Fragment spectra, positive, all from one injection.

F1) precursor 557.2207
184.073 (6), 195.064 (30, C8H12NaO4+), 213.075 (20), 281.100 (73, C12H18NaO6+), 282.103 (10), 299.111 (36, C12H20NaO7+), 300.113 (4), 367.137 (52, C16H24NaO8+), 368.142 (11), 385.150 (33, C18H25O9+), 386.152 (5), 453.174 (21, C20H30NaO10+), 454.178 (9), 471.185 (25), 472.188 (7), 557.219 (100, C24H38NaO13+ (precursor))
Assignment: Likely CC(O)CC(=O)OC(C)CC(=O)OC(C)CC(=O)OC(C)CC(=O)OC(C)CC(=O)OC(C)CC(=O)O (C24H38O13, [M+Na]+). Likely class: Carboxylic acids and derivatives. Retention 5.3 min.
Possible structures for C24H38O13 [M+Na]+ (probability): CC(O)CC(=O)OC(C)CC(=O)OC(C)CC(=O)OC(C)CC(=O)OC(C)CC(=O)OC(C)CC(=O)O: 78% | something else: 22%

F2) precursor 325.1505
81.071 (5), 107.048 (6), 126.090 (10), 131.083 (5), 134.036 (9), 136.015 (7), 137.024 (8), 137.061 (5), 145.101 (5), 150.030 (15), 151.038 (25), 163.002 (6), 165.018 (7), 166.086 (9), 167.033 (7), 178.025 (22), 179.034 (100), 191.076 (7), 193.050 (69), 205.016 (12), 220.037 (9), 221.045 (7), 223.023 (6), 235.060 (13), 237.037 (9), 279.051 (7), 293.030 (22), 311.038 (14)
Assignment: Small ions: 150.030 C6H4N3O2+, 81.071 C6H9+. Formula: undetermined. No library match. Retention 4.5 min.

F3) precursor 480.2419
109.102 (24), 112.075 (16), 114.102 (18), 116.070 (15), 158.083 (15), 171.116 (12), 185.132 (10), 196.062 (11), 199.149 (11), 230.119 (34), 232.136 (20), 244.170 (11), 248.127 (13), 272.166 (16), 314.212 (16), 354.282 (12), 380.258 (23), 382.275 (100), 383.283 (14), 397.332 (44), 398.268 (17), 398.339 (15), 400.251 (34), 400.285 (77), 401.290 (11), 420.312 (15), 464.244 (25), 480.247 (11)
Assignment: Precursor loses SO3 to 400.285. Small ions: 116.070 C5H10NO2+, 114.102 C5H12N3+, 109.102 C8H13+. Formula: undetermined. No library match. Retention 5.7 min.

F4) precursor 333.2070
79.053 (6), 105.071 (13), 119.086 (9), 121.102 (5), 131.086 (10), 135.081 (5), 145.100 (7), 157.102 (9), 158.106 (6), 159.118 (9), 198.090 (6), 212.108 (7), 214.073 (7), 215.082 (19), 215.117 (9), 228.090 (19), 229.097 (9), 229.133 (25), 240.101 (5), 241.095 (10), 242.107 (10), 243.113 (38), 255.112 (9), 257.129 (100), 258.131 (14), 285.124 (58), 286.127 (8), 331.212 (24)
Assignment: Tentative composition C20H29O4+. Much of the strong signal is not assigned to this ion. Retention 4.5 min.

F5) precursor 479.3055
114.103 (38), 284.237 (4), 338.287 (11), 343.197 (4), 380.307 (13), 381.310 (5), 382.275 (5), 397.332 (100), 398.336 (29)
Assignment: Precursor loses C2H8NO4P to 338.287. Small ions: 114.103 C5H12N3+. Formula: undetermined. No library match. Retention 5.5 min.

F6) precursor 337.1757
124.075 (4), 136.076 (34, C8H10NO+), 164.071 (100, C9H10NO2+), 165.074 (6), 182.081 (15, C9H12NO3+)
Assignment: Tentative composition C17H25N2O5+. Retention 4.4 min.

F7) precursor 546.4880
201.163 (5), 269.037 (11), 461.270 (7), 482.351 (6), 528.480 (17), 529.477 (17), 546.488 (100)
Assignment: Tentative composition C35H64NO3+. Retention 7.5 min.

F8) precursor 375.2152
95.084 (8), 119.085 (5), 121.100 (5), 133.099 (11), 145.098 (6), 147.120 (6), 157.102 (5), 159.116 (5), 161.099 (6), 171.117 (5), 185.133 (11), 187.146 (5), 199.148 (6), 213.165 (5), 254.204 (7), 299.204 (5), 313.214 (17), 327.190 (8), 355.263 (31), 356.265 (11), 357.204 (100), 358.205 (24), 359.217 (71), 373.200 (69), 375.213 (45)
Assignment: C20H32NaO5+; most likely C20H32O5 as [M+Na]+. No structure assigned. Retention 5.5 min.

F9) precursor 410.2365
81.070 (8, C6H9+), 105.071 (7), 107.086 (6, C8H11+), 109.102 (8, C8H13+), 124.075 (43, C7H10NO+), 131.086 (6, C10H11+), 138.091 (9, C8H12NO+), 142.939 (21), 143.086 (10, C11H11+), 150.092 (10, C9H12NO+), 158.097 (11, C11H12N+), 164.109 (6), 176.108 (33, C11H14NO+), 177.113 (10), 178.123 (7, C11H16NO+), 188.106 (11, C12H14NO+), 190.124 (9, C12H16NO+), 202.123 (11, C13H16NO+), 204.137 (9), 209.131 (6), 216.136 (13), 217.146 (21, C14H19NO+•), 218.152 (20), 238.254 (28, C16H32N+), 246.183 (8), 260.208 (7), 328.265 (100, C22H34NO+), 329.268 (33)
Assignment: Tentative composition C22H36NO4S+. Retention 6.0 min.

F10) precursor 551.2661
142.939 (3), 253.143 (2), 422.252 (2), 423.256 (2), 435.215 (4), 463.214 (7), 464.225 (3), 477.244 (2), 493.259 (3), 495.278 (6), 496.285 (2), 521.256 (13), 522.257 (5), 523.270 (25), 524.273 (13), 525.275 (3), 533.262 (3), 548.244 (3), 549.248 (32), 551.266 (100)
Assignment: Precursor loses CO to 523.270, CH2O to 521.256. Formula: undetermined. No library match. Retention 8.2 min.

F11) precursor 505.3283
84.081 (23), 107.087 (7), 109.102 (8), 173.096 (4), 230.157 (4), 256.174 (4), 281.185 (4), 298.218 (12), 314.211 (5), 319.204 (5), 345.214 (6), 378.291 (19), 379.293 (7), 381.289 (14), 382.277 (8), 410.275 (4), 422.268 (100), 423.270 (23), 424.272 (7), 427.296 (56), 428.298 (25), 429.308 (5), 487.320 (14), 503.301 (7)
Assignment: Small ions: 109.102 C8H13+, 84.081 C5H10N+. Commonly read as 84.081 (lysine or pipecolate immonium), though other structures fit. Formula: undetermined. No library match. Retention 5.0 min.

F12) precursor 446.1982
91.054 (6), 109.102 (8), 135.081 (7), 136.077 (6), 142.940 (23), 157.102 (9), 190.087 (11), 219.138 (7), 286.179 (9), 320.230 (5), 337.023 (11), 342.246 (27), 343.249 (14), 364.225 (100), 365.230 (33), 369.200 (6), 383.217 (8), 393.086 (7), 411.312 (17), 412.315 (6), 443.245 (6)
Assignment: Small ions: 157.102 C12H13+, 136.077 C8H10NO+, 135.081 C9H11O+, 109.102 C8H13+. Formula: undetermined. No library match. Retention 5.7 min.

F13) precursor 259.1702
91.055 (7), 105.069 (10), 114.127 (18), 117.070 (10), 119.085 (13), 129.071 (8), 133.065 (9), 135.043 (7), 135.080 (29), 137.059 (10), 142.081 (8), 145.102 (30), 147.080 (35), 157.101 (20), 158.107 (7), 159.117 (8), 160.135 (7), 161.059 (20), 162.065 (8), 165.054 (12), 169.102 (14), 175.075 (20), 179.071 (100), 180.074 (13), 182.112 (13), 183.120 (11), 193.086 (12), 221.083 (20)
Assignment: Small ions: 169.102 C13H13+, 159.117 C12H15+, 157.101 C12H13+, 145.102 C11H13+, 117.070 C9H9+, 105.069 C8H9+. Formula: undetermined. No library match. Retention 4.1 min.

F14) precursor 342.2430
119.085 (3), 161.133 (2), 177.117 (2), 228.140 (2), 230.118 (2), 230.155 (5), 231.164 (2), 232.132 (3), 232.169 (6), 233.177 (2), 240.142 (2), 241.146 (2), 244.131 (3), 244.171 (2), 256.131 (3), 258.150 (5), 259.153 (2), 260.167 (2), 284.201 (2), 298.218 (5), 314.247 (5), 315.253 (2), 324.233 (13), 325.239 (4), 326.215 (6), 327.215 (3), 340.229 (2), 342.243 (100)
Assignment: C22H32NO2+; most likely C22H31NO2 as [M+H]+. No structure assigned. Retention 4.8 min.

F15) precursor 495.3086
98.985 (28, H4O4P+), 155.011 (100, C3H8O5P+), 164.923 (6), 173.020 (15), 181.083 (6), 195.005 (5, C5H8O6P+), 229.048 (5, C6H14O7P+), 237.111 (5, C13H17O4+), 493.285 (5)
Assignment: C24H48O8P+; most likely C24H47O8P as [M+H]+. No structure assigned. Likely class: Glycerophospholipids. Retention 8.0 min.

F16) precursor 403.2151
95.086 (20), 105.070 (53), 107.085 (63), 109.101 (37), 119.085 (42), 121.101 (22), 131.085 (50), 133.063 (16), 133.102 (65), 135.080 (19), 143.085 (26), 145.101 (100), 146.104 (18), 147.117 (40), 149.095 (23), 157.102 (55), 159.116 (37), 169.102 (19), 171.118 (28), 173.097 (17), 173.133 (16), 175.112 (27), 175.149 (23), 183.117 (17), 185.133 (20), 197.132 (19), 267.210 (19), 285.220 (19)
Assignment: Small ions: 173.133 C13H17+, 171.118 C13H15+, 169.102 C13H13+, 157.102 C12H13+, 147.117 C11H15+, 145.101 C11H13+, 133.102 C10H13+, 131.085 C10H11+, 121.101 C9H13+, 119.085 C9H11+, 109.101 C8H13+, 107.085 C8H11+, 105.070 C8H9+, 95.086 C7H11+. Formula: undetermined. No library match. Retention 4.4 min.

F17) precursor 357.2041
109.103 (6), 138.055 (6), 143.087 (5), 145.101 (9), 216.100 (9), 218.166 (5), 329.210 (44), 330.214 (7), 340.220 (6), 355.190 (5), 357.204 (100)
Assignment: Precursor loses CO to 329.210. Small ions: 145.101 C11H13+. Formula: undetermined. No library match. Retention 5.8 min.

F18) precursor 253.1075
91.054 (10, C7H7+), 105.070 (9, C8H9+), 110.072 (6), 119.085 (29, C9H11+), 121.066 (13), 128.060 (7), 129.069 (8), 131.085 (8, C10H11+), 132.056 (5), 133.065 (11, C9H9O+), 134.071 (4), 135.082 (5, C9H11O+), 143.084 (4), 146.071 (4), 147.080 (100, C10H11O+), 148.085 (13), 151.075 (14, C9H11O2+), 157.065 (5, C11H9O+), 161.096 (14, C11H13O+), 175.074 (10), 189.090 (8), 193.086 (75, C11H13O3+), 194.090 (7), 207.103 (8)
Assignment: C13H17O5+; most likely C13H16O5 as [M+H]+. No structure assigned. Retention 4.0 min.

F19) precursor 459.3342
97.076 (7, C5H9N2+), 109.102 (7, C8H13+), 112.087 (8, C5H10N3+), 114.103 (87, C5H12N3+), 115.104 (9), 135.118 (9), 145.099 (11), 147.115 (9), 149.131 (8), 186.127 (12), 212.152 (8), 226.160 (8, C16H20N+), 227.169 (10), 228.151 (8), 261.109 (10), 284.237 (16, C20H30N+), 338.285 (29, C24H36N+), 378.294 (9), 380.307 (28, C25H38N3+), 381.309 (11), 397.334 (100, C25H41N4+), 398.336 (58), 399.331 (8), 415.344 (27, C25H43N4O+), 416.348 (11), 441.327 (10), 445.306 (7), 459.331 (21, C26H43N4O3+ (precursor))
Assignment: Tentative composition C26H43N4O3+. Retention 5.2 min.

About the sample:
Species: Kyphosus
MS platform: maXis
Run details: gut section: hindgut 2; material: gut digesta; extract: 50% MeOH/H2O; method: polar C18, ESI positive, DDA, maXis HD
Study: Fishgut Samples from Kona June 2019
